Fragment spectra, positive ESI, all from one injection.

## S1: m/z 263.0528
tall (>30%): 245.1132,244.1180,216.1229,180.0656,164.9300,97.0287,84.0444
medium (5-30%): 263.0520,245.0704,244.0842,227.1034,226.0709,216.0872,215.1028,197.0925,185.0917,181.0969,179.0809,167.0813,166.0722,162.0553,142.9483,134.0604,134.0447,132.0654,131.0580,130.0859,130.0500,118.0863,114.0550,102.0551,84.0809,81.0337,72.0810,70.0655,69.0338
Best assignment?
Small ions: 132.0654 C5H10NO3+, 130.0859 C6H12NO2+, 130.0500 C5H8NO3+, 118.0863 C5H12NO2+, 114.0550 C5H8NO2+, 102.0551 C4H8NO2+, 97.0287 C5H5O2+, 84.0809 C5H10N+, 84.0444 C4H6NO+, 81.0337 C5H5O+, 72.0810 C4H10N+, 70.0655 C4H8N+, 69.0338 C4H5O+. Commonly read as 84.0809 (lysine or pipecolate immonium), 84.0444 (glutamate or glutamine fragment), 70.0655 (proline immonium), though other structures fit. Formula: undetermined. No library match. Eluted at 0.3 min.

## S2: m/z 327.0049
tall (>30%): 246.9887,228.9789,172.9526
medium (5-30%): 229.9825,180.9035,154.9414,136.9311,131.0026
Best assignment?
Likely inorganic or metal-containing ion. Eluted at 0.3 min.

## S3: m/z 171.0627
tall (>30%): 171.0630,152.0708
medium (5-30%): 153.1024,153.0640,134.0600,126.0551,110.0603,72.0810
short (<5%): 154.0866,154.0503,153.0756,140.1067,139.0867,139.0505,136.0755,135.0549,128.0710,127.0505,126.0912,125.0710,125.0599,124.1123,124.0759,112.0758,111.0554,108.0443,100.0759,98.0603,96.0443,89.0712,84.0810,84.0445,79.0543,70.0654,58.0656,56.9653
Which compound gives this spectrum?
Small ions: 139.0505 C6H7N2O2+, 127.0505 C5H7N2O2+, 126.0551 C6H8NO2+, 125.0710 C6H9N2O+, 111.0554 C5H7N2O+, 98.0603 C5H8NO+, 96.0443 C5H6NO+, 89.0712 C3H9N2O+. Formula: undetermined. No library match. Eluted at 0.4 min.

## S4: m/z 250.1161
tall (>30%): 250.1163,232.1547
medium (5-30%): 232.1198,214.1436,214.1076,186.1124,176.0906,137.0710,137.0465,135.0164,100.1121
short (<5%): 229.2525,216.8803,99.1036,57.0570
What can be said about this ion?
Small ions: 137.0710 C7H9N2O+, 100.1121 C6H14N+. Formula: undetermined. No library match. Eluted at 0.4 min.

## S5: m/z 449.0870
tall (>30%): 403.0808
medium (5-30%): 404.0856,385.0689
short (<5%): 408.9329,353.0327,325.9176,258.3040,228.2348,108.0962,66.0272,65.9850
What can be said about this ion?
Ion formula probably C24H17O9+. A better scan would help confirm this. Eluted at 3.7 min.
Peak formulas, by exact mass: 403.0808 C23H15O7+ (CH2O2 lost)

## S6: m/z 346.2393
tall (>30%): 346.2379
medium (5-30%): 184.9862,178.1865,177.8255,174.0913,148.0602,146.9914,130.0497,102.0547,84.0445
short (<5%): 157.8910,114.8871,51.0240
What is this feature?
Small ions: 130.0497 C5H8NO3+, 102.0547 C4H8NO2+, 84.0445 C4H6NO+. Commonly read as 84.0445 (glutamate or glutamine fragment), though other structures fit. Formula: undetermined. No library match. Eluted at 4.0 min.

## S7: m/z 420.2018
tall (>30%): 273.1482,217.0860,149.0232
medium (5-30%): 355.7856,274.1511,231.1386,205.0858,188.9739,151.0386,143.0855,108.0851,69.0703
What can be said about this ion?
Ion formula probably C22H30NO7+. Eluted at 5.0 min.
Peak formulas, by exact mass: 273.1482 C17H21O3+; 231.1386 C15H19O2+; 217.0860 C13H13O3+; 205.0858 C12H13O3+; 151.0386 C8H7O3+; 149.0232 C8H5O3+; 143.0855 C11H11+; 69.0703 C5H9+

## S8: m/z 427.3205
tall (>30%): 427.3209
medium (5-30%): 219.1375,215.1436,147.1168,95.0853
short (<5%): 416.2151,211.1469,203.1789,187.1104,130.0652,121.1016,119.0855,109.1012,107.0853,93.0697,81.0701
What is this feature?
Ion formula probably C28H43O3+. Eluted at 5.5 min.
Peak formulas, by exact mass: 427.3209 C28H43O3+ precursor; 219.1375 C14H19O2+; 215.1436 C15H19O+; 203.1789 C15H23+; 147.1168 C11H15+; 121.1016 C9H13+; 119.0855 C9H11+; 109.1012 C8H13+; 107.0853 C8H11+; 95.0853 C7H11+; 93.0697 C7H9+; 81.0701 C6H9+

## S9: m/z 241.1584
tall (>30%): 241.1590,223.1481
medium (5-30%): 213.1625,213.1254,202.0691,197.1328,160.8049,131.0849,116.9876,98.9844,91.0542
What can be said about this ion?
Ion formula C17H21O+; adduct and structure open. A better scan would help confirm this. Eluted at 5.8 min.
Peak formulas, by exact mass: 241.1590 C17H21O+ precursor; 223.1481 C17H19+ (H2O lost); 197.1328 C15H17+ (C2H4O lost); 131.0849 C10H11+; 91.0542 C7H7+

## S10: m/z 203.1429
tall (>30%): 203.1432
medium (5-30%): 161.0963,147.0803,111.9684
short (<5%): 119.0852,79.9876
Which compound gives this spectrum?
C14H19O+; most likely C14H18O as [M+H]+. No structure assigned. Eluted at 7.1 min.
Peak formulas, by exact mass: 203.1432 C14H19O+ precursor; 161.0963 C11H13O+ (C3H6 lost); 147.0803 C10H11O+ (C4H8 lost); 119.0852 C9H11+ (C5H8O lost)

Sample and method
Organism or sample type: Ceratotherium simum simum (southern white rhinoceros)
Mass spectrometer: Q Exactive
Preparation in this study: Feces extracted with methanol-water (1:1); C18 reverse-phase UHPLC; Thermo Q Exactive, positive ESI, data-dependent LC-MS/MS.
Sex: female
Method: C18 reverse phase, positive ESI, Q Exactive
Material: feces
Health: healthy
Extract: methanol-water (1:1)
Dataset: SD Zoo - Rhino fecal samples 2019
Accession: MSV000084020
